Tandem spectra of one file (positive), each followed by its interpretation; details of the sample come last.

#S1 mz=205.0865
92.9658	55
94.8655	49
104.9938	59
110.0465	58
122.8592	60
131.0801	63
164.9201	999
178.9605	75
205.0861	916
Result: Ion formula probably C12H13O3+. This scan alone may not settle the call. tR 0.1 min.

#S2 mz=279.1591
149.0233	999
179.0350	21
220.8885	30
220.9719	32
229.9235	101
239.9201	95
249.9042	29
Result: Ion C16H23O4+, likely [M+H]+ of C16H22O4; structure open. This scan alone may not settle the call. Confidence 0.78. tR 0.5 min.
Fragment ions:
- 149.0233 C8H5O3+
Chance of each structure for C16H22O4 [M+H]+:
- Dibutyl phthalate, CCCCOC(=O)c1ccccc1C(=O)OCCCC (0.30)
- MEHP, CCCCC(CC)COC(=O)c1ccccc1C(=O)O (0.09)
- Diisobutyl phthalate, CC(C)COC(=O)c1ccccc1C(=O)OCC(C)C (0.08)
- Octyl hydrogen phthalate, CCCCCCCCOC(=O)c1ccccc1C(=O)O (0.05)
- other (0.48)

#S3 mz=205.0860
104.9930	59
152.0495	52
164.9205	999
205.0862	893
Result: Ion formula probably C12H13O3+. This scan alone may not settle the call. tR 0.5 min.

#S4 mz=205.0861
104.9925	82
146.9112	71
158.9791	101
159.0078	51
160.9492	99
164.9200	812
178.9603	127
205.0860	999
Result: Ion formula probably C12H13O3+. This scan alone may not settle the call. tR 0.9 min.

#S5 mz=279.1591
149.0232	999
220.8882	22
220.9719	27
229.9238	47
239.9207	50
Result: Tentative formulas, best first: C16H23O4+, score 0.10. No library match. tR 1.3 min.

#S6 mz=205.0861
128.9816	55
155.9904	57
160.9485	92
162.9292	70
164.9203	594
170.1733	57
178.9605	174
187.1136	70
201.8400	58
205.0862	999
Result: Ion formula probably C12H13O3+. This scan alone may not settle the call. tR 1.4 min.

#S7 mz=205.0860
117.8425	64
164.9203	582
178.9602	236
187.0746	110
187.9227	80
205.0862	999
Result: Ion formula probably C12H13O3+. This scan alone may not settle the call. tR 2.0 min.

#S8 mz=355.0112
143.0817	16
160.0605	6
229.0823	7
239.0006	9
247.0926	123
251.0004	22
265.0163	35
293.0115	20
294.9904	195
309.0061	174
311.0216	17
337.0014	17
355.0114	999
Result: Precursor loses CH2O2 to 309.0061, C2H4O2 to 294.9904. Small ions: 143.0817 C6H11N2O2+. Formula: undetermined. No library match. tR 2.1 min.

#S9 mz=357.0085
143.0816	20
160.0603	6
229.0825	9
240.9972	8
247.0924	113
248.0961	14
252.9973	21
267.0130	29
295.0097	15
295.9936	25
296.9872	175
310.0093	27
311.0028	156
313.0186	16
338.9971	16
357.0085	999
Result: Precursor loses CH2O2 to 311.0028, C2H4O2 to 296.9872. Small ions: 143.0816 C6H11N2O2+. Formula: undetermined. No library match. tR 2.2 min.

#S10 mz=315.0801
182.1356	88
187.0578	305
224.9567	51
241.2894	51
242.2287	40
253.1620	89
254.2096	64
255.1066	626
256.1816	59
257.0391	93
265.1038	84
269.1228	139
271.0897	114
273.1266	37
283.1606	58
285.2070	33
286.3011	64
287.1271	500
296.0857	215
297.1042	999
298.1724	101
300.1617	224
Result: Composition C10H16N2NaO8+; not identified further. Another ion of the same compound would help confirm this. tR 2.2 min.

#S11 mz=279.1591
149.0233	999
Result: Ion formula probably C16H23O4+. Likely class: Benzene and substituted derivatives. Confidence 0.78. tR 2.3 min.
Fragment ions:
- 149.0233 C8H5O3+
Chance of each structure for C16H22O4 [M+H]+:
- Dibutyl phthalate, CCCCOC(=O)c1ccccc1C(=O)OCCCC (0.27)
- Diisobutyl phthalate, CC(C)COC(=O)c1ccccc1C(=O)OCC(C)C (0.03)
- Octyl hydrogen phthalate, CCCCCCCCOC(=O)c1ccccc1C(=O)O (0.03)
- other (0.67)

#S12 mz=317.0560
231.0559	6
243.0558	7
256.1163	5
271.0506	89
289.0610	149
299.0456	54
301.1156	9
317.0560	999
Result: Precursor loses H2O to 299.0456, CO to 289.0610, CH2O2 to 271.0506. Tentative formulas, best first: C16H14O5P+, score 0.15. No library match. tR 2.3 min.

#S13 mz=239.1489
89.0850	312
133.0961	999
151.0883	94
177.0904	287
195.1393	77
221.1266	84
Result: Composition C10H23O6+; not identified further. This scan alone may not settle the call. Some main peaks are unassigned, so the spectrum may be mixed. tR 2.4 min.

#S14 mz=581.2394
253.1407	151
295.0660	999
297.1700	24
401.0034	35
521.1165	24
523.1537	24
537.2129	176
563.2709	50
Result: Ion formula probably C33H33N4O6+. Likely class: Tetrapyrroles and derivatives. This scan alone may not settle the call. Confidence 0.73. tR 2.4 min.
Fragment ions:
- 295.0660 C11H11N4O6+
- 537.2129 C31H29N4O5+

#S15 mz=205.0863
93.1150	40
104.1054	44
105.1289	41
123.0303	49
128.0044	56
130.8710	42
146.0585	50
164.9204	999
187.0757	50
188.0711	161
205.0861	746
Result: Likely inorganic or metal-containing ion. This scan alone may not settle the call. Confidence 0.78. tR 2.5 min.

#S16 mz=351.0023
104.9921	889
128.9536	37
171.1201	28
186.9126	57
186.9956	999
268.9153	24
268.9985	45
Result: Probably not a sample metabolite as such: salt cluster ion, C8H12O8Na5+. Confidence 0.97. tR 2.6 min.

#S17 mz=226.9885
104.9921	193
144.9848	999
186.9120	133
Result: Likely inorganic or metal-containing ion. Confidence 0.80. tR 2.6 min.

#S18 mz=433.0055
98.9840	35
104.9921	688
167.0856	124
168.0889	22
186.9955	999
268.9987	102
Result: Probably not a sample metabolite as such: salt cluster ion, C10H15O10Na6+. Confidence 0.87. tR 2.7 min.

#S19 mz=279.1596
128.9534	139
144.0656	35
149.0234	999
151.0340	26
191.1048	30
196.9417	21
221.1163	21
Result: Ion formula probably C16H23O4+. This scan alone may not settle the call. Confidence 0.73. tR 2.7 min.
Fragment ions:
- 149.0234 C8H5O3+
Chance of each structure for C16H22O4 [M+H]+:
- Dibutyl phthalate, CCCCOC(=O)c1ccccc1C(=O)OCCCC (0.17)
- Octyl hydrogen phthalate, CCCCCCCCOC(=O)c1ccccc1C(=O)O (0.03)
- Diisobutyl phthalate, CC(C)COC(=O)c1ccccc1C(=O)OCC(C)C (0.03)
- other (0.77)

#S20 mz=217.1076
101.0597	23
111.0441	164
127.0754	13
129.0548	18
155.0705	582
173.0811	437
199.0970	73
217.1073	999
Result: Precursor loses H2O to 199.0970. Small ions: 155.0705 C8H11O3+, 111.0441 C6H7O2+. Formula: undetermined. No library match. tR 2.8 min.

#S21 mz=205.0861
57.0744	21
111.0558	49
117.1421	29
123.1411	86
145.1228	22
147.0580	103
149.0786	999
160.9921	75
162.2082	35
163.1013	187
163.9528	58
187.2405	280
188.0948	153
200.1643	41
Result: Ion formula probably C12H13O3+. This scan alone may not settle the call. Some main peaks are unassigned, so the spectrum may be mixed. tR 3.0 min.

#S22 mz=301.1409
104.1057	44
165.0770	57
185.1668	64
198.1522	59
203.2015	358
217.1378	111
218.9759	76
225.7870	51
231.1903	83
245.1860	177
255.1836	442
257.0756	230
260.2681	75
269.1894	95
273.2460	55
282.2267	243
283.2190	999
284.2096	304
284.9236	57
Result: Composition C16H22NaO4+; not identified further. Another ion of the same compound would help confirm this. tR 3.0 min.

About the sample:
Species: Homo sapiens
Method: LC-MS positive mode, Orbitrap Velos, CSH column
Material: plasma
Extract: modified Folch chloroform/methanol
Dataset: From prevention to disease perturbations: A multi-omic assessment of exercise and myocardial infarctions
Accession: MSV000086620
